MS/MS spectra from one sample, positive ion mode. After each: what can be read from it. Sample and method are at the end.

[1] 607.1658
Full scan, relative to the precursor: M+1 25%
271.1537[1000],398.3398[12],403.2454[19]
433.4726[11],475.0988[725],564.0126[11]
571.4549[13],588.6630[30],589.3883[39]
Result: Ranked ion formulas (unconfirmed): C20H37N2O15P2+, score 0.27. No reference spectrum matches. It comes off at 4314 s. CE 35.

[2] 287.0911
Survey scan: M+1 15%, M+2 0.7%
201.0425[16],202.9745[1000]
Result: Tentative composition C16H15O5+. This scan alone may not settle the call. Much of the strong signal is not assigned to this ion. It comes off at 4508 s. CE 35.

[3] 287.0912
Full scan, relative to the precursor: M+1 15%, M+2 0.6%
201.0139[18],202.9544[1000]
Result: Tentative composition C16H15O5+. This scan alone may not settle the call. Much of the strong signal is not assigned to this ion. It comes off at 4511 s. CE 35.

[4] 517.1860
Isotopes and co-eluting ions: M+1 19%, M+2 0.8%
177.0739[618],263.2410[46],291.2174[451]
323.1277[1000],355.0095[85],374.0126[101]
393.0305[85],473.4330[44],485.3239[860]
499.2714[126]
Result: Tentatively Rottlerin, CC(=O)c1c(O)c(C)c(O)c(Cc2c(O)c3c(c(C(=O)C=Cc4ccccc4)c2O)OC(C)(C)C=C3)c1O (C30H28O8, [M+H]+). Much of the strong signal is not assigned to this ion. It comes off at 4519 s. CE 35.

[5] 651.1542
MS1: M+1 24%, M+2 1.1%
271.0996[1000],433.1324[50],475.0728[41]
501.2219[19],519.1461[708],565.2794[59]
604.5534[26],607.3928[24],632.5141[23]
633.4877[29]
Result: Ranked ion formulas (unconfirmed): C23H32N4O16P+, score 0.21. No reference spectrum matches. It comes off at 4558 s. CE 35.

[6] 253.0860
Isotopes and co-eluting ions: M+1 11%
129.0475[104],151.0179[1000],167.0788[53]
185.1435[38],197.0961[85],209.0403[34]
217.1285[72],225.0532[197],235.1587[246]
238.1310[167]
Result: Ranked ion formulas (unconfirmed): C16H13O3+, score 0.12. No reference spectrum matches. It comes off at 4578 s. CE 35.

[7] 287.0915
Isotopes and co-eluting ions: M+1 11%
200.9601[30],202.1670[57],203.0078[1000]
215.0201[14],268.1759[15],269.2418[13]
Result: Tentative composition C16H15O5+. This scan alone may not settle the call. Much of the strong signal is not assigned to this ion. It comes off at 4588 s. CE 35.

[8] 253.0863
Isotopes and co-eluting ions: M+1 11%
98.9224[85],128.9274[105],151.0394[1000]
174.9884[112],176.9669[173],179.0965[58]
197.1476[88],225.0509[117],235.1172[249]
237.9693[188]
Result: Ranked ion formulas (unconfirmed): C16H13O3+, score 0.11. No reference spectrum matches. It comes off at 4605 s. CE 35.

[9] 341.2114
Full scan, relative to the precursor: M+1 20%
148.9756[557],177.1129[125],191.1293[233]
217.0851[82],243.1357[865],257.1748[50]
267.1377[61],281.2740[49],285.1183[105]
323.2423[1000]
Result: Tentative composition C22H29O3+. This scan alone may not settle the call. Much of the strong signal is not assigned to this ion. It comes off at 4683 s. CE 35.

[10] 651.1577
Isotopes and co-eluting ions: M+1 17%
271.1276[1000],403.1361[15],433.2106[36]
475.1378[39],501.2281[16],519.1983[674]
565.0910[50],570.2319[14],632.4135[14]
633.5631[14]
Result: Ion formula C29H31O17+; adduct and structure open. This scan alone may not settle the call. Much of the strong signal is not assigned to this ion. It comes off at 4694 s. CE 35.

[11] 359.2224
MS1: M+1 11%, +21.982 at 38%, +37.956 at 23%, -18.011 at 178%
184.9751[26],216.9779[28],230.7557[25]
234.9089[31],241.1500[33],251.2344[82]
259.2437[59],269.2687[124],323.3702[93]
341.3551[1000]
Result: Tentative composition C22H31O4+. This scan alone may not settle the call. Much of the strong signal is not assigned to this ion. It comes off at 4707 s. CE 35.

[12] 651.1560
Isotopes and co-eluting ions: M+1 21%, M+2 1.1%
271.0666[1000] [C8H15O10+],403.4312[37],433.1149[60] [C21H21O10+]
475.0695[37],519.2392[688],563.7811[13]
565.2767[57],632.2800[21],633.2365[20]
Result: Tentative composition C29H31O17+. It comes off at 4720 s. CE 35.
Structure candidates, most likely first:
- Malonylapiin, O=C(O)CC(=O)OCC1OC(Oc2cc(O)c3c(=O)cc(-c4ccc(O)cc4)oc3c2)C(OC2OCC(O)(CO)C2O)C(O)C1O as [M+H]+: 0.16
- Apigenin 7-O-(6''-malonyl-apiosyl-glucoside), O=C(O)CC(=O)OCC1OC(OCC2OC(Oc3cc(O)c4c(=O)cc(-c5ccc(O)cc5)oc4c3)C(O)C(O)C2O)C(O)C1O as [M+H]+: 0.05
- O=C(O)CC(=O)OCC1OC(Oc2cc3c(O)cc(O)cc3[o+]c2-c2ccc(O)cc2)C(OC2OCC(O)C(O)C2O)C(O)C1O as [M]+: 0.04
- none of these: 0.75

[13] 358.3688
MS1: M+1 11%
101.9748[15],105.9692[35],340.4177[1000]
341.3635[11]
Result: Tentative composition C22H48NO2+. This scan alone may not settle the call. Much of the strong signal is not assigned to this ion. It comes off at 4756 s. CE 35.

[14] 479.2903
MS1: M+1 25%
263.3068[39],307.3792[13],337.3207[721]
417.2053[44],461.2549[1000] [C29H35NO4+•]
Result: Tentatively Dehydroemetine, CCC1=C(CC2NCCc3cc(OC)c(OC)cc32)CC2c3cc(OC)c(OC)cc3CCN2C1 (C29H38N2O4, [M+H]+). This scan alone may not settle the call. It comes off at 4768 s. CE 35.
Structure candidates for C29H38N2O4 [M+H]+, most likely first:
- Dehydroemetine, CCC1=C(CC2NCCc3cc(OC)c(OC)cc32)CC2c3cc(OC)c(OC)cc3CCN2C1: 0.58
- none of these: 0.42

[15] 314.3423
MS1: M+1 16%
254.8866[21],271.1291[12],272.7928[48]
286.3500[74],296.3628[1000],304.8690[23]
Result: Tentative composition C20H44NO+. This scan alone may not settle the call. Much of the strong signal is not assigned to this ion. It comes off at 4778 s. CE 35.

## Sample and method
Listed for the study as a whole: Petroselinum crispum, blank sample
Instrument: LTQ-FT (Thermo Fisher Scientific)
Run details: treatment: cultivation shelf grown, 15N labeled; cultivar: Paramount; tissue: shoot; organism: Petroselinum crispum
Dataset: LC-MS analysis of parsley
